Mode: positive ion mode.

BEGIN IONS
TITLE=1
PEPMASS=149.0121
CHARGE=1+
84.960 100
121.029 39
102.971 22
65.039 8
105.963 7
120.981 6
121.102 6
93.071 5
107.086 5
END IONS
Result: Precursor loses C2H6O to 102.971.

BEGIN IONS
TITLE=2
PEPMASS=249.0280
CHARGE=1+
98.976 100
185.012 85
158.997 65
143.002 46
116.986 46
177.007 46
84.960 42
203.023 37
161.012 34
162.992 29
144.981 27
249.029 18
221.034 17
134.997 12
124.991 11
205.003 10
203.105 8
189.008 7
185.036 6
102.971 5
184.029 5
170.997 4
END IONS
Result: Reads as calcium adduct ion (CaC7H13O7+).

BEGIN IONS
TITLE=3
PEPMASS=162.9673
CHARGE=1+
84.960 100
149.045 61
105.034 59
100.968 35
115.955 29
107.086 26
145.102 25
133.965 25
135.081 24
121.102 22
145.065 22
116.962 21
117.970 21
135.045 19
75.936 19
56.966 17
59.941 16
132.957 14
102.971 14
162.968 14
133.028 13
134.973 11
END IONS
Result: Likely inorganic or metal-containing ion.

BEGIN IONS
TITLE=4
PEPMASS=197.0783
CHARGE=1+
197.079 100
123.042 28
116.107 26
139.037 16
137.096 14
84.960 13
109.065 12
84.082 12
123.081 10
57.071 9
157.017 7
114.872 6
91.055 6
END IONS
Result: No annotation.

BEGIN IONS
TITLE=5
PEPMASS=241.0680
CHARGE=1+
181.047 100 C7H10NaO4+
241.068 70 C9H14NaO6+ (precursor)
159.065 42 C7H11O4+
218.869 25
209.115 17
84.960 17
51.941 11
209.079 10
213.044 9
58.066 7
98.976 6
63.089 6
51.032 6
56.988 6
END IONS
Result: [M+Na]+ of C9H14O6; a weak lead is triacetin, CC(=O)OCC(COC(C)=O)OC(C)=O or something close to it.
Ranked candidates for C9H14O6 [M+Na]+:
- triacetin, CC(=O)OCC(COC(C)=O)OC(C)=O, p=0.43
- dimethyl 3-acetyloxypentanedioate, COC(=O)CC(CC(=O)OC)OC(C)=O, p=0.03
- not listed, p=0.54

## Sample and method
Mass spectrometer: Q Exactive
Study design: Chemical standards were run individually in a 96-well plate to build reference MS/MS spectra for a GNPS library (MSMS-Chooser workflow). Each well holds one commercial compound; there is no biological comparison.
Preparation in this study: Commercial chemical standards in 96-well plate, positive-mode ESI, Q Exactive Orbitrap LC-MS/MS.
Material: 2-DEOXY-D-GLUCOSE
Run type: standard
Method: positive ESI, Q Exactive Orbitrap
Project: MSMS-Chooser - GNPS00005
Repository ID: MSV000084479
